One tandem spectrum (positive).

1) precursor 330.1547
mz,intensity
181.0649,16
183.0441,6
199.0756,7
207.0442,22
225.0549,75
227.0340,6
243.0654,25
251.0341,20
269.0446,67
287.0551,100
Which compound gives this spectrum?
Likely metal adduct ion. Observed at 124 s.

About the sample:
Species: Homo sapiens
MS platform: LTQ Velos ETD
Material: blood plasma
Method: LC-MS/MS lipidomics, positive mode
Clinical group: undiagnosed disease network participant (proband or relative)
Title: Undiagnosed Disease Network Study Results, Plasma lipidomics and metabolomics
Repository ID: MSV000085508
